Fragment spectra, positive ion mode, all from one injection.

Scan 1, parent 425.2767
Big peaks, over 50%: 282.181 [C14H24N3O3+]
Mid-size peaks, 10 to 50%: 86.097 [C5H12N+] 90.977 103.123 [C5H15N2+] 152.071 [C8H10NO2+] 180.066 [C9H10NO3+] 220.935 283.184 425.276 [precursor]
Small peaks, up to 10%: 69.070 [C5H9+] 91.875 189.041 [C8H5N4O2+]
Interpretation: Ion formula probably C21H37N4O5+. Another ion of the same compound would help confirm this. Confidence 0.58. Retention 134 s.

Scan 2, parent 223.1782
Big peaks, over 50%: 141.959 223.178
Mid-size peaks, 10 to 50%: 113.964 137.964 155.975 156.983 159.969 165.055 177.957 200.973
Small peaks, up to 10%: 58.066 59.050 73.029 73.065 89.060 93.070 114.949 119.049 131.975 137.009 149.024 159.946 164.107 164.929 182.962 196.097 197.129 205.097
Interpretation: Composition C11H24N2NaO+; not identified further. Another ion of the same compound would help confirm this. Some main peaks are unassigned, so the spectrum may be mixed. Retention 135 s.

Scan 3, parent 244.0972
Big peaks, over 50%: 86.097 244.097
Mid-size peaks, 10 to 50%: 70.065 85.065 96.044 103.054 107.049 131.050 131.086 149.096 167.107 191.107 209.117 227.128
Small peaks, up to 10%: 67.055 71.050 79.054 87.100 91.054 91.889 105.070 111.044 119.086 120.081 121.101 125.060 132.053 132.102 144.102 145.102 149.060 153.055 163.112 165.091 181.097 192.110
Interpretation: Ion formula probably C14H14NO3+. Another ion of the same compound would help confirm this. Retention 136 s.

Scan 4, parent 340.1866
Big peaks, over 50%: 180.066 [C9H10NO3+]
Mid-size peaks, 10 to 50%: 164.071 [C9H10NO2+] 181.069 182.081 [C9H12NO3+] 197.092 [C9H13N2O3+]
Small peaks, up to 10%: 65.894 70.066 77.098 84.081 86.097 [C5H12N+] 89.060 90.977 91.888 103.039 108.882 117.055 126.092 [C7H12NO+] 133.010 136.076 [C8H10NO+] 138.055 152.071 165.074 183.085 193.866 198.076 198.096 200.108 213.865 242.117 [C15H16NO2+ (CH10N2O3 lost)] 287.139 [C16H19N2O3+ (2 H2O + NH3 lost)] 300.717 305.150 328.989
Interpretation: Ion formula probably C16H26N3O5+. Confidence 0.51. Retention 136 s.

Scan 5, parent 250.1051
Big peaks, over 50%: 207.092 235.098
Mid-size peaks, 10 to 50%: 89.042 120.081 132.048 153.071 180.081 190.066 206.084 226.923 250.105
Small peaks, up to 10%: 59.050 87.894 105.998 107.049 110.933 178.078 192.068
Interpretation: Composition C11H17NNaO4+; not identified further. Another ion of the same compound would help confirm this. Some main peaks are unassigned, so the spectrum may be mixed. Retention 141 s.

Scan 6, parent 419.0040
Big peaks, over 50%: 221.019 [C6H11ClNaO5+] 238.985 [C6H10Cl2NaO4+] 419.004 [precursor]
Mid-size peaks, 10 to 50%: 85.029 [C4H5O2+] 223.016 [C11H8ClO3+] 240.982 [C11H7Cl2O2+]
Small peaks, up to 10%: 50.984 57.029 57.034 58.994 70.970 84.081 86.097 90.977 91.890 111.097 113.124 123.002 125.044 127.039 136.139 147.003 165.013 182.182 182.979 200.990 201.994 202.987 203.009 [C6H9ClNaO4+] 203.204 222.022 239.989 338.777 361.685 380.187 404.143
Interpretation: [M+Na]+ of C12H19Cl3O8; probably Sucralose, OCC1OC(OC2(CCl)OC(CCl)C(O)C2O)C(O)C(O)C1Cl or a near isomer. Likely class: Organooxygen compounds. Confidence 0.88. Retention 144 s.
Candidates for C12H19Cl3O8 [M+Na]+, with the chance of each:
  Sucralose, OCC1OC(OC2(CCl)OC(CCl)C(O)C2O)C(O)C(O)C1Cl 0.88
  other 0.12

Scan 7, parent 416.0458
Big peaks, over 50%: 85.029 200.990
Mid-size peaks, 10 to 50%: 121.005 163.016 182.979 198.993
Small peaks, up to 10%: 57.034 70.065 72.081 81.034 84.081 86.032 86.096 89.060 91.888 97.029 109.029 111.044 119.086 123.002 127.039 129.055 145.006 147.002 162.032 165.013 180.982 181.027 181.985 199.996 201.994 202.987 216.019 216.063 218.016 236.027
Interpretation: Small ions: 129.055 C6H9O3+, 109.029 C6H5O2+, 86.096 C5H12N+, 85.029 C4H5O2+, 70.065 C4H8N+, 57.034 C3H5O+. Retention 144 s.

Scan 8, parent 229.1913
Big peaks, over 50%: 72.081 [C4H10N+] 86.097 [C5H12N+] 135.117 [C10H15+ (C2H10N2O2 lost)]
Mid-size peaks, 10 to 50%: 128.107 [C7H14NO+] 133.102 [C10H13+ (C2H12N2O2 lost)] 142.123 [C8H16NO+ (C4H9NO lost)] 145.134 [C7H17N2O+ (C5H8O lost)] 147.117 [C11H15+ (CH10N2O2 lost)] 157.134 [C8H17N2O+ (C4H8O lost)] 159.149 [C8H19N2O+ (C4H6O lost)] 160.133 [C8H18NO2+ (C4H7N lost)] 173.165 [C9H21N2O+ (C3H4O lost)] 194.118 195.138 229.191 [precursor]
Small peaks, up to 10%: 55.055 [C4H7+] 57.070 [C4H9+] 67.055 [C5H7+] 70.066 [C4H8N+] 79.054 [C6H7+] 83.086 [C6H11+] 93.070 [C7H9+] 95.086 [C7H11+] 101.060 [C5H9O2+] 107.086 [C8H11+] 109.065 [C7H9O+] 121.101 [C9H13+] 125.060 [C7H9O2+] 126.092 [C7H12NO+] 149.133 [C11H17+ (CH8N2O2 lost)] 151.112 [C10H15O+ (C2H10N2O lost)] 155.070 156.138 [C9H18NO+ (C3H7NO lost)] 170.154 [C10H20NO+ (C2H5NO lost)] 177.128 193.123
Interpretation: C12H25N2O2+; most likely C12H24N2O2 as [M+H]+. No structure assigned. Likely class: Carboximidic acids and derivatives. A better scan would help confirm this. Confidence 0.90. Retention 154 s.
Candidates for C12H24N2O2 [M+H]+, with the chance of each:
  CCCCC(=O)NCCCCCNC(C)=O (in silico) 0.07
  CC(=O)NCCCCCNC(=O)CC(C)C (in silico) 0.04
  other 0.89

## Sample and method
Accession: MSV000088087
